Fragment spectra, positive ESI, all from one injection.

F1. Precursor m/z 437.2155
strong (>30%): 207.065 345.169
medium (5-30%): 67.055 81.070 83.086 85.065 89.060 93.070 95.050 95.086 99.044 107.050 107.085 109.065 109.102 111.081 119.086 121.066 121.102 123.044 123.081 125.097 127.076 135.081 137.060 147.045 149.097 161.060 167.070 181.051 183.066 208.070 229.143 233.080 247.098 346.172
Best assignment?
Tentative formulas, best first: C23H33O8+ (94% of fragment height). If right, neutral C23H32O8, [M+H]+. If C23H33O8+: peaks explained: 345.169 C20H25O5+, 247.098 C14H15O4+, 233.080 C13H13O4+, 229.143 C12H21O4+, 207.065 C11H11O4+, 183.066 C9H11O4+, 181.051 C9H9O4+, 167.070 C9H11O3+, 161.060 C10H9O2+, 149.097 C10H13O+, 147.045 C9H7O2+, 137.060 C8H9O2+, 135.081 C9H11O+, 127.076 C7H11O2+, 123.081 C8H11O+, 123.044 C7H7O2+, 121.102 C9H13+, 121.066 C8H9O+, 119.086 C9H11+, 111.081 C7H11O+, 109.102 C8H13+, 109.065 C7H9O+, 107.085 C8H11+, 107.050 C7H7O+, 99.044 C5H7O2+, 95.086 C7H11+, 95.050 C6H7O+, 93.070 C7H9+, 89.060 C4H9O2+, 85.065 C5H9O+, 83.086 C6H11+, 81.070 C6H9+, 67.055 C5H7+. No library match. It comes off at 3.0 min.

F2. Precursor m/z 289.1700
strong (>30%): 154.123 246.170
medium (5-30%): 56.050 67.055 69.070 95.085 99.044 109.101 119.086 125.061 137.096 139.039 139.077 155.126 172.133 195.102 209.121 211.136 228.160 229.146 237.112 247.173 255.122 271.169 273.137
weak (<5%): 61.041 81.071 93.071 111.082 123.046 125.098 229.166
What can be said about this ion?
By mass alone: 119.086 C9H11+, 109.101 C8H13+, 95.085 C7H11+, 69.070 C5H9+, 67.055 C5H7+, 56.050 C3H6N+. No confident formula. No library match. It comes off at 2.1 min.

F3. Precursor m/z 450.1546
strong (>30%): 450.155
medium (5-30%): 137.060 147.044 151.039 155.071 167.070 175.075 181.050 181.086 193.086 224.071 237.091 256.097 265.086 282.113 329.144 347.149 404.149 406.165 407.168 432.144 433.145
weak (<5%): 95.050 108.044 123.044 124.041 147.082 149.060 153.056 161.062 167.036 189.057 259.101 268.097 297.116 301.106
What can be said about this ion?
Ion formula probably C25H24NO7+. It comes off at 2.4 min.
Assigned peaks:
- 95.050 = C6H7O+
- 108.044 = C6H6NO+
- 123.044 = C7H7O2+
- 137.060 = C8H9O2+
- 147.044 = C9H7O2+
- 149.060 = C9H9O2+
- 151.039 = C8H7O3+
- 155.071 = C8H11O3+
- 167.070 = C9H11O3+
- 175.075 = C11H11O2+
- 181.050 = C9H9O4+
- 181.086 = C10H13O3+
- 193.086 = C11H13O3+
- 224.071 = C14H10NO2+
- 237.091 = C16H13O2+
- 256.097 = C15H14NO3+
- 265.086 = C17H13O3+
- 268.097 = C16H14NO3+
- 282.113 = C17H16NO3+
- 301.106 = C17H17O5+
- 404.149 = C24H22NO5+ loss of CH2O2
- 406.165 = C24H24NO5+ loss of CO2
- 432.144 = C25H22NO6+ loss of H2O
- 450.155 = C25H24NO7+ precursor

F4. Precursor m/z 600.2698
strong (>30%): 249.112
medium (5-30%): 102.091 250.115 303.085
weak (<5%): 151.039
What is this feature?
Tentatively Lyoniresinol 9'-glucoside, COc1cc(C2c3c(cc(OC)c(O)c3OC)CC(CO)C2COC2OC(CO)C(O)C(O)C2O)cc(OC)c1O or a related isomer (C28H38O13, [M+NH4]+). This scan alone may not settle the call. It comes off at 2.0 min.
Candidates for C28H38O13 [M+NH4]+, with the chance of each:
- 30% Lyoniresinol 9'-glucoside, COc1cc(C2c3c(cc(OC)c(O)c3OC)CC(CO)C2COC2OC(CO)C(O)C(O)C2O)cc(OC)c1O
- 3% 5,5'-Dimethoxylariciresinol 4-O-glucoside, COc1cc(CC2COC(c3cc(OC)c(OC4OC(CO)C(O)C(O)C4O)c(OC)c3)C2CO)cc(OC)c1O
- 67% none of these
Assigned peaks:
- 151.039 = C8H7O3+
- 249.112 = C14H17O4+
- 303.085 = C16H15O6+

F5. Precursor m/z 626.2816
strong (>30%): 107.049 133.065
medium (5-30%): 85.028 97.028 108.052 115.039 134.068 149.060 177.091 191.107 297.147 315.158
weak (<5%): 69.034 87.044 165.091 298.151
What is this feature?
Tentatively O=C(CCc1ccc(O)cc1)CC(CCc1ccc(O)cc1)OC1OCC(O)C(OC2OC(CO)C(O)C(O)C2O)C1O or a related isomer (C30H40O13, [M+NH4]+). Class: Diarylheptanoids. It comes off at 2.7 min.
Candidates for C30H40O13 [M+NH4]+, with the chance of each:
- 5% O=C(CCc1ccc(O)cc1)CC(CCc1ccc(O)cc1)OC1OC(CO)C(O)C(O)C1OC1OCC(O)(CO)C1O
- 4% O=C(CCc1ccc(O)cc1)CC(CCc1ccc(O)cc1)OC1OC(COC2OC(CO)C(O)C2O)C(O)C(O)C1O
- 4% O=C(CCc1ccc(O)cc1)CC(CCc1ccc(O)cc1)OC1OC(COC2OCC(O)(CO)C2O)C(O)C(O)C1O
- 3% O=C(CCc1ccc(O)cc1)CC(CCc1ccc(O)cc1)OC1OCC(O)C(OC2OC(CO)C(O)C(O)C2O)C1O
- 84% none of these
Assigned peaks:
- 69.034 = C4H5O+
- 85.028 = C4H5O2+
- 87.044 = C4H7O2+
- 97.028 = C5H5O2+
- 107.049 = C7H7O+
- 115.039 = C5H7O3+
- 133.065 = C9H9O+
- 149.060 = C9H9O2+
- 165.091 = C10H13O2+
- 177.091 = C11H13O2+
- 191.107 = C12H15O2+
- 297.147 = C19H21O3+
- 315.158 = C19H23O4+

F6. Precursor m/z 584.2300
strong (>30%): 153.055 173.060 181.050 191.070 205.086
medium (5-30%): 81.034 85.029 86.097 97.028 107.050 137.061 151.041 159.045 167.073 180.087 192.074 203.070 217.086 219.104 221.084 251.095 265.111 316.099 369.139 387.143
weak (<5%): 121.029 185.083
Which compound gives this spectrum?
Ion formula probably C27H38NO13+. It comes off at 2.3 min.
Assigned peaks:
- 81.034 = C5H5O+
- 85.029 = C4H5O2+
- 97.028 = C5H5O2+
- 107.050 = C7H7O+
- 121.029 = C7H5O2+
- 153.055 = C8H9O3+
- 159.045 = C10H7O2+
- 173.060 = C11H9O2+
- 180.087 = C6H14NO5+
- 181.050 = C9H9O4+
- 191.070 = C11H11O3+
- 203.070 = C12H11O3+
- 205.086 = C12H13O3+
- 217.086 = C13H13O3+
- 316.099 = C20H14NO3+
- 369.139 = C14H25O11+
- 387.143 = C21H23O7+

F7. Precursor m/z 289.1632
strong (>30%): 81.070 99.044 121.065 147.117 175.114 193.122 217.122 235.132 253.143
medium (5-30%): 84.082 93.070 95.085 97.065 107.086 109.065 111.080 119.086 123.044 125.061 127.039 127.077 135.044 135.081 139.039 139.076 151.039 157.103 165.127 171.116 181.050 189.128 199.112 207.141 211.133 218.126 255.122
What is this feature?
Neutral losses: 2 H2O to 253.143, 3 H2O to 235.132. By mass alone: 147.117 C11H15+, 119.086 C9H11+, 107.086 C8H11+, 95.085 C7H11+, 93.070 C7H9+, 84.082 C5H10N+, 81.070 C6H9+. Possible markers: 84.082 (lysine or pipecolate immonium). No confident formula. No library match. It comes off at 2.2 min.

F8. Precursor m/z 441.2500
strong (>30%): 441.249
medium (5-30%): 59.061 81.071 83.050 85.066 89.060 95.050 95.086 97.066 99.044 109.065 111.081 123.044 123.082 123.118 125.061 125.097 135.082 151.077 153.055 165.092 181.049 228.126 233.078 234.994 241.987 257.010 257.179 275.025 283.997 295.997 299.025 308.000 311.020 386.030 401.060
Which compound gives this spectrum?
By mass alone: 125.061 C7H9O2+, 123.082 C8H11O+, 111.081 C7H11O+, 97.066 C6H9O+, 95.086 C7H11+, 89.060 C4H9O2+, 81.071 C6H9+, 59.061 C2H7N2+. Possible markers: 89.060 (polyethylene glycol unit). No confident formula. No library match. It comes off at 2.8 min.

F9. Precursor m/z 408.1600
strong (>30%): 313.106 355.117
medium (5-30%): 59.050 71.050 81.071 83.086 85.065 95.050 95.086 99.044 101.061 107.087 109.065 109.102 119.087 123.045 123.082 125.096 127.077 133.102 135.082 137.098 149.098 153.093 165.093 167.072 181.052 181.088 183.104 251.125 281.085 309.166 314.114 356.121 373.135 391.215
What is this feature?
By mass alone: 127.077 C7H11O2+, 123.082 C8H11O+, 109.102 C8H13+, 107.087 C8H11+, 101.061 C5H9O2+, 95.086 C7H11+, 83.086 C6H11+, 81.071 C6H9+, 59.050 C3H7O+. No confident formula. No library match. It comes off at 3.0 min.

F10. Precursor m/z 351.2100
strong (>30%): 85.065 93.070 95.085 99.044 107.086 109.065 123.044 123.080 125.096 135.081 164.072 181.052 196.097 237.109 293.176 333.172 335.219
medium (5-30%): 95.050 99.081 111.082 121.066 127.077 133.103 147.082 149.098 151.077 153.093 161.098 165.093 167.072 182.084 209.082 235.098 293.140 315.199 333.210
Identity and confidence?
By mass alone: 121.066 C8H9O+, 111.082 C7H11O+, 107.086 C8H11+, 99.081 C6H11O+, 95.085 C7H11+, 93.070 C7H9+. No confident formula. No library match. It comes off at 2.9 min.

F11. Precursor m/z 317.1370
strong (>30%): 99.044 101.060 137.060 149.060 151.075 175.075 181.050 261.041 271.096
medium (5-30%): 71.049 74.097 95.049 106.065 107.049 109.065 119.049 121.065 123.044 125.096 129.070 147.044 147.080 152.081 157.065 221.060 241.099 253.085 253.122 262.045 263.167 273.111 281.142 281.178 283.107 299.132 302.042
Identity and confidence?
Likely formula C18H20O5 ([M+H]+, ion C18H21O5+). It comes off at 2.5 min.
Assigned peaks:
- 71.049 = C4H7O+
- 95.049 = C6H7O+
- 99.044 = C5H7O2+
- 101.060 = C5H9O2+
- 107.049 = C7H7O+
- 109.065 = C7H9O+
- 119.049 = C8H7O+
- 121.065 = C8H9O+
- 123.044 = C7H7O2+
- 129.070 = C10H9+
- 137.060 = C8H9O2+
- 147.044 = C9H7O2+
- 147.080 = C10H11O+
- 149.060 = C9H9O2+
- 151.075 = C9H11O2+
- 157.065 = C11H9O+
- 175.075 = C11H11O2+
- 181.050 = C9H9O4+
- 221.060 = C15H9O2+ loss of C3H12O3
- 253.085 = C16H13O3+ loss of C2H8O2
- 253.122 = C17H17O2+ loss of CH2O2 + H2O
- 271.096 = C16H15O4+ loss of C2H6O
- 273.111 = C16H17O4+ loss of C2H4O

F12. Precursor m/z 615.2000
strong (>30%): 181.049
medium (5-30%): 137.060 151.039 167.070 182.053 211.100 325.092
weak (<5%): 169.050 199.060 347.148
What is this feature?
Likely formula C31H34O13 ([M+H]+, ion C31H35O13+). Class: Tannins. It comes off at 2.5 min.
Assigned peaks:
- 137.060 = C8H9O2+
- 151.039 = C8H7O3+
- 167.070 = C9H11O3+
- 169.050 = C8H9O4+
- 181.049 = C9H9O4+
- 199.060 = C9H11O5+
- 325.092 = C15H17O8+
- 347.148 = C19H23O6+

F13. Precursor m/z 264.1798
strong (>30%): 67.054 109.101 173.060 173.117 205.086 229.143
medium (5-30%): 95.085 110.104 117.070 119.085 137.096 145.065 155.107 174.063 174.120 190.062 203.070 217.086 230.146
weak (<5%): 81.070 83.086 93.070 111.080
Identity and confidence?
Tentatively the lipid MG 9:1;O (C12H22O5, [M+NH4]+). It comes off at 2.6 min.
Assigned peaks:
- 67.054 = C5H7+
- 81.070 = C6H9+
- 83.086 = C6H11+
- 93.070 = C7H9+
- 95.085 = C7H11+
- 109.101 = C8H13+
- 111.080 = C7H11O+
- 117.070 = C9H9+
- 119.085 = C9H11+
- 137.096 = C9H13O+
- 145.065 = C10H9O+
- 155.107 = C9H15O2+
- 173.117 = C9H17O3+ loss of C3H9NO2
- 229.143 = C12H21O4+ loss of H2O + NH3

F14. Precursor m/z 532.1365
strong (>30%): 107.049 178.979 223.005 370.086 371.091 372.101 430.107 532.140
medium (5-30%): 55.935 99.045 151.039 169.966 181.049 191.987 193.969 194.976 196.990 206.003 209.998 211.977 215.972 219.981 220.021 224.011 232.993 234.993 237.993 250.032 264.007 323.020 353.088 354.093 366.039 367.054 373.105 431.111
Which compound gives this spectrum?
Neutral losses: C6H10O5 to 370.086. By mass alone: 99.045 C5H7O2+. No confident formula. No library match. It comes off at 2.7 min.

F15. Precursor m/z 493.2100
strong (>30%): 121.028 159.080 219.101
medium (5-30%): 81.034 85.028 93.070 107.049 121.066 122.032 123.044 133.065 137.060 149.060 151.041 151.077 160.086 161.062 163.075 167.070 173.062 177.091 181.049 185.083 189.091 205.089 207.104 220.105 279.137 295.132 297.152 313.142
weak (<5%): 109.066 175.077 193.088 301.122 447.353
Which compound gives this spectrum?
Likely formula C25H32O10 ([M+H]+, ion C25H33O10+). It comes off at 2.5 min.
Assigned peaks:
- 81.034 = C5H5O+
- 85.028 = C4H5O2+
- 93.070 = C7H9+
- 107.049 = C7H7O+
- 109.066 = C7H9O+
- 121.028 = C7H5O2+
- 121.066 = C8H9O+
- 123.044 = C7H7O2+
- 133.065 = C9H9O+
- 137.060 = C8H9O2+
- 149.060 = C9H9O2+
- 159.080 = C11H11O+
- 163.075 = C10H11O2+
- 167.070 = C9H11O3+
- 175.077 = C11H11O2+
- 177.091 = C11H13O2+
- 181.049 = C9H9O4+
- 189.091 = C12H13O2+
- 219.101 = C13H15O3+
- 279.137 = C19H19O2+
- 295.132 = C19H19O3+
- 297.152 = C12H25O8+
- 313.142 = C19H21O4+

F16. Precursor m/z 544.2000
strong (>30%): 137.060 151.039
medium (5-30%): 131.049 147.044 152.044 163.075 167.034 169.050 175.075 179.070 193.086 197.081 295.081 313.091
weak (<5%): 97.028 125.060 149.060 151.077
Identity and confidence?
Ion formula probably C24H34NO13+. It comes off at 2.0 min.
Candidates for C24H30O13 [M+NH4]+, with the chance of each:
- 32% COc1cc(C(=O)OCC23C4OC5(O)CC(C)(O4)C2(OC2OC(CO)C(O)C(O)C2O)CC53)ccc1O
- 7% COc1cc(C(=O)OCC2OC(OC34CC5C6(O)CC3(C)OC(O6)C54CO)C(O)C(O)C2O)ccc1O
- 3% COc1cc(C(=O)OCC2OC(OCC(O)C(O)c3ccc(O)c(OC)c3)C(O)C(O)C2O)ccc1O
- 58% none of these
Assigned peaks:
- 97.028 = C5H5O2+
- 125.060 = C7H9O2+
- 131.049 = C9H7O+
- 137.060 = C8H9O2+
- 147.044 = C9H7O2+
- 149.060 = C9H9O2+
- 151.039 = C8H7O3+
- 163.075 = C10H11O2+
- 167.034 = C8H7O4+
- 169.050 = C8H9O4+
- 175.075 = C11H11O2+
- 179.070 = C10H11O3+
- 193.086 = C11H13O3+
- 197.081 = C10H13O4+
- 295.081 = C14H15O7+
- 313.091 = C14H17O8+

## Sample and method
Sample origin: Homo sapiens
Instrument: Q Exactive
Preparation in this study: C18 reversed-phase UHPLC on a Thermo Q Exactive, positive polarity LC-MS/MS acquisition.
Run details: method: C18 RP-UHPLC, positive mode, Q Exactive; material: feces
Study: ONR HumanStudy
Repository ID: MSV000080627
